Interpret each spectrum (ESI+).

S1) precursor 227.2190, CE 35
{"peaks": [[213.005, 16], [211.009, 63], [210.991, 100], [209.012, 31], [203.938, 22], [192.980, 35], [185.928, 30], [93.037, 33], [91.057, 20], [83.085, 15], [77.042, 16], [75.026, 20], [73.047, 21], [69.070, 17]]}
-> No confident match or formula. The spectrum may be mixed. Elutes at 233 s.

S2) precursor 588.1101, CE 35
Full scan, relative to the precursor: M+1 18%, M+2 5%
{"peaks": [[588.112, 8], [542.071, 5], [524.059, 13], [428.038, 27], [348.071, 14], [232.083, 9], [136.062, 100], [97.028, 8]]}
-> [M+H]+ of C17H27N5O14P2; probably CCOC1OC(COP(=O)(O)OP(=O)(O)OCC2OC(n3cnc4c(N)ncnc43)C(O)C2O)C(O)C1O or a near isomer. Class: Purine nucleotides. Elutes at 240 s.
Peaks:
- 97.028 C5H5O2+
- 136.062 C5H6N5+
- 232.083 C10H10N5O2+
- 588.112 C17H28N5O14P2+ precursor
Possible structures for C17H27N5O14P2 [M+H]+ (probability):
- CCOC1OC(COP(=O)(O)OP(=O)(O)OCC2OC(n3cnc4c(N)ncnc43)C(O)C2O)C(O)C1O (0.70)
- something else (0.30)

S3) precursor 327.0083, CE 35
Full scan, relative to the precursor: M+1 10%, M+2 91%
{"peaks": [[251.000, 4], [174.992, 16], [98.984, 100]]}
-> Best ion formula, uncertain: C9H19Cl3O4P+. Elutes at 249 s.
Possible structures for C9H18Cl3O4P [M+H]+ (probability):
- Tris(2-chloropropyl) phosphate, CC(Cl)COP(=O)(OCC(C)Cl)OCC(C)Cl (0.19)
- Tris(1-chloro-2-propyl)phosphate, CC(CCl)OP(=O)(OC(C)CCl)OC(C)CCl (0.17)
- bis(1-chloropropan-2-yl) 2-chloropropyl phosphate, CC(Cl)COP(=O)(OC(C)CCl)OC(C)CCl (0.06)
- 1-chloropropan-2-yl bis(2-chloropropyl) phosphate, CC(Cl)COP(=O)(OCC(C)Cl)OC(C)CCl (0.04)
- Tris(3-chloropropyl) phosphate, O=P(OCCCCl)(OCCCCl)OCCCCl (0.04)
- something else (0.50)

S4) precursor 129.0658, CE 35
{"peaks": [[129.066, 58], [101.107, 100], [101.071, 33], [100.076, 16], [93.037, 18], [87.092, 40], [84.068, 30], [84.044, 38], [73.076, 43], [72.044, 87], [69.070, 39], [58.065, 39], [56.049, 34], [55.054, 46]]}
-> Losses from the precursor: CO to 101.071, CH3NO to 84.044. Fragments with one fitting formula: 101.071 C4H9N2O+, 84.044 C4H6NO+, 73.076 C3H9N2+, 72.044 C3H6NO+, 58.065 C3H8N+, 56.049 C3H6N+, 55.054 C4H7+. Often a marker: 84.044 (glutamate or glutamine fragment); isomers are possible. The spectrum may be mixed. Elutes at 249 s.

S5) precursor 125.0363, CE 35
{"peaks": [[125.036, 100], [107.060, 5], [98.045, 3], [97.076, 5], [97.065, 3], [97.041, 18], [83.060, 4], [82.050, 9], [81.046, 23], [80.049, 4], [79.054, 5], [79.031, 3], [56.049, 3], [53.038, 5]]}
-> Best ion formula, uncertain: C8H6Na+. This ion alone may not settle the call. The spectrum may be mixed. Elutes at 250 s.

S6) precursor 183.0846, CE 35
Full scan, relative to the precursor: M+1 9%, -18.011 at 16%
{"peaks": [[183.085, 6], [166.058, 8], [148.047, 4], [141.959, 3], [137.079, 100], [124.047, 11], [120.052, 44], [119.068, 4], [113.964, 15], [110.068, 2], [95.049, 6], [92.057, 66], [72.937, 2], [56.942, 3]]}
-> Losses from the precursor: CH2O2 to 137.079. Fragments with one fitting formula: 95.049 C6H7O+. Elutes at 253 s.

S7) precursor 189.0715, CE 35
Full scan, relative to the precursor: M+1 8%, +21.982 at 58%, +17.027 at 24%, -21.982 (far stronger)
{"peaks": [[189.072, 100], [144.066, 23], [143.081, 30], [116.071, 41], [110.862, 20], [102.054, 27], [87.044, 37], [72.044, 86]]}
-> Not annotated. Elutes at 253 s.

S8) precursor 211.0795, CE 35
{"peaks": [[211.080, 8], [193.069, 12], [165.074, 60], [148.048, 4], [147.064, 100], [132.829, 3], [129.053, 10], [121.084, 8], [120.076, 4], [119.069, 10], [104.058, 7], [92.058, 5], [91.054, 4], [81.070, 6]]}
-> Losses from the precursor: CH2O2 to 165.074, CH2O2 + H2O to 147.064. Fragments with one fitting formula: 81.070 C6H9+. The spectrum may be mixed. Elutes at 254 s.

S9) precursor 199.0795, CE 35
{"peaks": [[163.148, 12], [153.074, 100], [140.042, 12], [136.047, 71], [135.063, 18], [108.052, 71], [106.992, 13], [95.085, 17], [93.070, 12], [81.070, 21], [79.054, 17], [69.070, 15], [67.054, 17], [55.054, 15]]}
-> Losses from the precursor: CH2O2 to 153.074. Fragments with one fitting formula: 95.085 C7H11+, 93.070 C7H9+, 81.070 C6H9+, 79.054 C6H7+, 69.070 C5H9+, 67.054 C5H7+, 55.054 C4H7+. The spectrum may be mixed. Elutes at 254 s.

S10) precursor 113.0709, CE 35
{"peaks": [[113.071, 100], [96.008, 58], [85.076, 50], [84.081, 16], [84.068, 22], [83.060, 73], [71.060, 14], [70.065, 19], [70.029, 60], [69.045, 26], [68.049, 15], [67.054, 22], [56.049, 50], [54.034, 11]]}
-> C5H9N2O+; most likely C5H8N2O as [M+H]+. No structure assigned. The spectrum may be mixed. Elutes at 258 s.
Peaks:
- 54.034 C3H4N+ (C2H5NO lost)
- 56.049 C3H6N+ (C2H3NO lost)
- 68.049 C4H6N+ (CH3NO lost)
- 69.045 C3H5N2+ (C2H4O lost)
- 70.029 C3H4NO+ (C2H5N lost)
- 70.065 C4H8N+ (HNCO lost)
- 71.060 C3H7N2+ (C2H2O lost)
- 83.060 C4H7N2+ (CH2O lost)
- 85.076 C4H9N2+ (CO lost)
- 113.071 C5H9N2O+ precursor
Possible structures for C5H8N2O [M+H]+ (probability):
- C1CNC(C2CO2)=N1 (in silico) (0.05)
- 3-methyl-2H-imidazole-1-carbaldehyde, CN1C=CN(C=O)C1 (0.04)
- 2-methyl-1,3-dihydroimidazole-2-carbaldehyde, CC1(C=O)NC=CN1 (0.04)
- 3-methyl-1,2-dihydroimidazole-2-carbaldehyde, CN1C=CNC1C=O (0.04)
- something else (0.83)

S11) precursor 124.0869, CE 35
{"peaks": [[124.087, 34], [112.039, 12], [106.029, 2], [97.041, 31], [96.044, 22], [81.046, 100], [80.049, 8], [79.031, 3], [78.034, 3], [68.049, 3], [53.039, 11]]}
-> C6H10N3+; most likely C6H9N3 as [M+H]+. No structure assigned. The spectrum may be mixed. Elutes at 258 s.

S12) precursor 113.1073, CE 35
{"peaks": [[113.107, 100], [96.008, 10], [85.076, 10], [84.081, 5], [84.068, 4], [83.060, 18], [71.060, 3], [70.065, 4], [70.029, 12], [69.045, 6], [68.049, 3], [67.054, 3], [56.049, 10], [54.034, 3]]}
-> Tentatively 1,4-Diazabicyclo[2.2.2]octane, C1CN2CCN1CC2 or a related isomer (C6H12N2, [M+H]+). The spectrum may be mixed. Elutes at 262 s.
Peaks:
- 54.034 C3H4N+ (C3H9N lost)
- 56.049 C3H6N+ (C3H7N lost)
- 67.054 C5H7+ (CH6N2 lost)
- 68.049 C4H6N+ (C2H7N lost)
- 69.045 C3H5N2+ (C3H8 lost)
- 70.065 C4H8N+ (C2H5N lost)
- 71.060 C3H7N2+ (C3H6 lost)
- 83.060 C4H7N2+ (C2H6 lost)
- 84.081 C5H10N+ (CH3N lost)
- 85.076 C4H9N2+ (C2H4 lost)
- 113.107 C6H13N2+ precursor
Possible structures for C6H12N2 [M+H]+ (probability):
- 1,4-Diazabicyclo[2.2.2]octane, C1CN2CCN1CC2 (0.29)
- something else (0.71)

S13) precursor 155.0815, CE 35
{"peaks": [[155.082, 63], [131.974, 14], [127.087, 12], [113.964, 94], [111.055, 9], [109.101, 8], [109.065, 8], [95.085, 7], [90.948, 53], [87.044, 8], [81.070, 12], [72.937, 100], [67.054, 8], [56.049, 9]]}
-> Ion formula C7H11N2O2+; adduct and structure open. May be an in-source fragment. Much of the strong signal is not assigned to this ion. The spectrum may be mixed. Elutes at 263 s.

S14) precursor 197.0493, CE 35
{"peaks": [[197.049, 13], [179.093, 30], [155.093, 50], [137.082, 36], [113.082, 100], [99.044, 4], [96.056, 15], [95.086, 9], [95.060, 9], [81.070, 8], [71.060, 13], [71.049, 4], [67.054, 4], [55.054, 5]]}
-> Fragments with one fitting formula: 137.082 C6H9N4+, 96.056 C4H6N3+, 95.060 C5H7N2+, 81.070 C6H9+, 71.060 C3H7N2+. The spectrum may be mixed. Elutes at 273 s.

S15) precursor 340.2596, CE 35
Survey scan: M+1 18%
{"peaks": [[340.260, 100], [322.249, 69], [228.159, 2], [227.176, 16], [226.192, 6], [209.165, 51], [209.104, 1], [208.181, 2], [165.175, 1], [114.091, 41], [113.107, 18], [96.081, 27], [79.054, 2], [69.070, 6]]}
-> Tentatively O=C1CCCCCNC(=O)CCCCCNC(=O)CCCCCN1 (C18H33N3O3, [M+H]+). Class: Lactams. Elutes at 297 s.
Peaks:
- 69.070 C5H9+
- 96.081 C6H10N+
- 113.107 C6H13N2+
- 114.091 C6H12NO+
- 209.165 C12H21N2O+
- 226.192 C12H24N3O+
- 227.176 C12H23N2O2+
- 322.249 C18H32N3O2+ (H2O lost)
- 340.260 C18H34N3O3+ precursor
Possible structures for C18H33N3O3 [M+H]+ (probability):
- O=C1CCCCCNC(=O)CCCCCNC(=O)CCCCCN1 (0.62)
- something else (0.38)

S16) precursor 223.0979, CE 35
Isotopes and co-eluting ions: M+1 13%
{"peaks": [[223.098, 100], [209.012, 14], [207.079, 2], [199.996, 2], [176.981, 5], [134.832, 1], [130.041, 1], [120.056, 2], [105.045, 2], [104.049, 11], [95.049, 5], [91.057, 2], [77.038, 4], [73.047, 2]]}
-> Fragments with one fitting formula: 105.045 C6H5N2+, 104.049 C7H6N+, 95.049 C6H7O+, 77.038 C6H5+. Elutes at 300 s.

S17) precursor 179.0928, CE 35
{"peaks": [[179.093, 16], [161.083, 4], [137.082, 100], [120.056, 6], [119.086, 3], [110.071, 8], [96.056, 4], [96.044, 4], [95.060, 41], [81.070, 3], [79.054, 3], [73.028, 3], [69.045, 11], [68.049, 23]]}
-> C8H11N4O+; most likely C8H10N4O as [M+H]+. No structure assigned. The spectrum may be mixed. Elutes at 307 s.
Peaks:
- 68.049 C4H6N+
- 69.045 C3H5N2+
- 95.060 C5H7N2+ (C3H4N2O lost)
- 96.044 C5H6NO+ (C3H5N3 lost)
- 110.071 C5H8N3+ (C3H3NO lost)
- 120.056 C6H6N3+ (C2H5NO lost)
- 137.082 C6H9N4+ (C2H2O lost)
- 179.093 C8H11N4O+ precursor

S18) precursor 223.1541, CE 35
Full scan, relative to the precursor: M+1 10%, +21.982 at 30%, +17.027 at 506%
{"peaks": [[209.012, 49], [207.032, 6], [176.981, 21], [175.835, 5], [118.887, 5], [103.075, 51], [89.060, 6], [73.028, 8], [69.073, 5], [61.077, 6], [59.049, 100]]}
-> [M+H]+ of C10H22O5, probably Tetraglyme, COCCOCCOCCOCCOC. Elutes at 314 s.
Peaks:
- 59.049 C3H7O+
- 73.028 C3H5O2+
- 89.060 C4H9O2+ (*COCCOC)
- 103.075 C5H11O2+ (*CCOCCOC)
Possible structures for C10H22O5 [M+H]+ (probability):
- Tetraglyme, COCCOCCOCCOCCOC (0.80)
- something else (0.20)

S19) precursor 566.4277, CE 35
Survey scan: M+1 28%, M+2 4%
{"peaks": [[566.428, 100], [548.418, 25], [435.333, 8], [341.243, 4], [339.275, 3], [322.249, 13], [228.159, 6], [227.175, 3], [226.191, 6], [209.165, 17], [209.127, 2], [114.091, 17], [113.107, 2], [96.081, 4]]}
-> Tentatively O=C1CCCCCNC(=O)CCCCCNC(=O)CCCCCNC(=O)CCCCCNC(=O)CCCCCN1 (C30H55N5O5, [M+H]+). Elutes at 322 s.
Peaks:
- 96.081 C6H10N+
- 113.107 C6H13N2+
- 114.091 C6H12NO+
- 209.165 C12H21N2O+
- 226.191 C12H24N3O+
- 227.175 C12H23N2O2+
- 228.159 C12H22NO3+
- 322.249 C18H32N3O2+
- 339.275 C18H35N4O2+
- 341.243 C18H33N2O4+
- 435.333 C24H43N4O3+
- 548.418 C30H54N5O4+ (H2O lost)
- 566.428 C30H56N5O5+ precursor
Possible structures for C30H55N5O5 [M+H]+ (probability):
- O=C1CCCCCNC(=O)CCCCCNC(=O)CCCCCNC(=O)CCCCCNC(=O)CCCCCN1 (0.58)
- something else (0.42)

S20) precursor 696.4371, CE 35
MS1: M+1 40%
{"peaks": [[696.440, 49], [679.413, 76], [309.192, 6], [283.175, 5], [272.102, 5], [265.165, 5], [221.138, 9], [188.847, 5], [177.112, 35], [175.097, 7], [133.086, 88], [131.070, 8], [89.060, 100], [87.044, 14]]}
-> [M+NH4]+ of C30H62O16, probably HO-PEG15-OH, OCCOCCOCCOCCOCCOCCOCCOCCOCCOCCOCCOCCOCCOCCOCCO. Class: Organooxygen compounds. Elutes at 324 s.
Peaks:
- 87.044 C4H7O2+
- 89.060 C4H9O2+ (*CCOCCO)
- 131.070 C6H11O3+
- 133.086 C6H13O3+ (*CCOCCOCCO)
- 175.097 C8H15O4+
- 177.112 C8H17O4+ (*CCOCCOCCOCCO)
- 221.138 C10H21O5+ (*CCOCCOCCOCCOCCO)
- 265.165 C12H25O6+ (*CCOCCOCCOCCOCCOCCO)
- 283.175 C12H27O7+ (*OCCOCCOCCOCCOCCOCCO)
- 679.413 C30H63O16+ (NH3 lost)
- 696.440 C30H66NO16+ precursor
Possible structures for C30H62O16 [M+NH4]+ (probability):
- HO-PEG15-OH, OCCOCCOCCOCCOCCOCCOCCOCCOCCOCCOCCOCCOCCOCCOCCO (0.74)
- something else (0.26)

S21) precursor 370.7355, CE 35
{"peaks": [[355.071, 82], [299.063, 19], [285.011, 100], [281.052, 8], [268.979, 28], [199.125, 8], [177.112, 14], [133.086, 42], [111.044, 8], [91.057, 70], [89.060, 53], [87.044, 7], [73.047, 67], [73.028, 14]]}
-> Fragments with one fitting formula: 133.086 C6H13O3+, 111.044 C6H7O2+, 89.060 C4H9O2+, 87.044 C4H7O2+, 73.028 C3H5O2+. Often a marker: 133.086 (polyethylene glycol unit), 89.060 (polyethylene glycol unit); isomers are possible. The spectrum may be mixed. Elutes at 328 s.

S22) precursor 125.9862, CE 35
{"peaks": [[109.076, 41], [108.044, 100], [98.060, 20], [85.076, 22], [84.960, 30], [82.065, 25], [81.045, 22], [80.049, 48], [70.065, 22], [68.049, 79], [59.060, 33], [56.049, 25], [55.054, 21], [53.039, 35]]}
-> No confident match or formula. The spectrum may be mixed. Elutes at 340 s.

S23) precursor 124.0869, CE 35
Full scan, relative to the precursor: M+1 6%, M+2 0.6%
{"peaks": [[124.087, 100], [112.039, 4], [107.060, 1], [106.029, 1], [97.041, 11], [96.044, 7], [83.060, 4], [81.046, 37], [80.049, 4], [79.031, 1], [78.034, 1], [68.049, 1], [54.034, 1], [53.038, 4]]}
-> C6H10N3+; most likely C6H9N3 as [M+H]+. No structure assigned. Elutes at 356 s.

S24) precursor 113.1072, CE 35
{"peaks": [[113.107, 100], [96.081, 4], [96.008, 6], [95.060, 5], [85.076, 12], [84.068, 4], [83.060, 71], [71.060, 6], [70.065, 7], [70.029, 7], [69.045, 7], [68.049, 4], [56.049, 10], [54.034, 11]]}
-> Tentatively 1,4-Diazabicyclo[2.2.2]octane, C1CN2CCN1CC2 or a related isomer (C6H12N2, [M+H]+). The spectrum may be mixed. Elutes at 357 s.
Peaks:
- 54.034 C3H4N+ (C3H9N lost)
- 56.049 C3H6N+ (C3H7N lost)
- 68.049 C4H6N+ (C2H7N lost)
- 69.045 C3H5N2+ (C3H8 lost)
- 70.065 C4H8N+ (C2H5N lost)
- 71.060 C3H7N2+ (C3H6 lost)
- 83.060 C4H7N2+ (C2H6 lost)
- 85.076 C4H9N2+ (C2H4 lost)
- 96.081 C6H10N+ (NH3 lost)
- 113.107 C6H13N2+ precursor
Possible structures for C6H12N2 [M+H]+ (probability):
- 1,4-Diazabicyclo[2.2.2]octane, C1CN2CCN1CC2 (0.19)
- something else (0.81)

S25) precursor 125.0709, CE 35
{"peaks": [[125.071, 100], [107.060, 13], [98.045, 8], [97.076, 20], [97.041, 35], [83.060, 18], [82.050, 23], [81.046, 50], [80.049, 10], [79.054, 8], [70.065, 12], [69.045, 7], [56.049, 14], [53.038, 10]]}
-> Ion formula C6H9N2O+; adduct and structure open. The spectrum may be mixed. Elutes at 360 s.

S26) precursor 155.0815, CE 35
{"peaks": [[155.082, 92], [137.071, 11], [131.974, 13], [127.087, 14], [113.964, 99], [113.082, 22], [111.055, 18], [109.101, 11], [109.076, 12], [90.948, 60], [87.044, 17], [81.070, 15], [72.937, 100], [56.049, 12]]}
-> Ion formula C7H11N2O2+; adduct and structure open. May be an in-source fragment. Much of the strong signal is not assigned to this ion. The spectrum may be mixed. Elutes at 360 s.

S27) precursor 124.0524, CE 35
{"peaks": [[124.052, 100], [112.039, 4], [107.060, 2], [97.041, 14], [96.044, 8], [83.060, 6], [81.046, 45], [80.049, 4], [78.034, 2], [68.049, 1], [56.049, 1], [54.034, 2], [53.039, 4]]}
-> Ion formula C5H11KN+; adduct and structure open. This ion alone may not settle the call. The spectrum may be mixed. Elutes at 364 s.

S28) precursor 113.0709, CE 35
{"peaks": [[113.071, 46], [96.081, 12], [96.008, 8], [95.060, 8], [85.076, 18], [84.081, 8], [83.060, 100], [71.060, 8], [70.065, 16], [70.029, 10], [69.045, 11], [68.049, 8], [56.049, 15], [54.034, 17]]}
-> C5H9N2O+; most likely C5H8N2O as [M+H]+. No structure assigned. The spectrum may be mixed. Elutes at 364 s.
Peaks:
- 54.034 C3H4N+ (C2H5NO lost)
- 56.049 C3H6N+ (C2H3NO lost)
- 68.049 C4H6N+ (CH3NO lost)
- 69.045 C3H5N2+ (C2H4O lost)
- 70.029 C3H4NO+ (C2H5N lost)
- 70.065 C4H8N+ (HNCO lost)
- 71.060 C3H7N2+ (C2H2O lost)
- 83.060 C4H7N2+ (CH2O lost)
- 85.076 C4H9N2+ (CO lost)
- 95.060 C5H7N2+ (H2O lost)
- 113.071 C5H9N2O+ precursor

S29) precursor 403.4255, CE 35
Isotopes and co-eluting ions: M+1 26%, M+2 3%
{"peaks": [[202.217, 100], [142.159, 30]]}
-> Best ion formula, uncertain: C24H55N2O2+. Elutes at 366 s.
Peaks:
- 142.159 C9H20N+
- 202.217 C12H28NO+

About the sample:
Organism: Homo sapiens
Instrument: Thermo Orbitrap Fusion Lumos Tribrid
Run details: clinical group: leukemia; material: pre-infusion CD19 CAR-T cells; method: reversed-phase positive mode; outcome: Long term responders; sample source: CAR-T cells
Title: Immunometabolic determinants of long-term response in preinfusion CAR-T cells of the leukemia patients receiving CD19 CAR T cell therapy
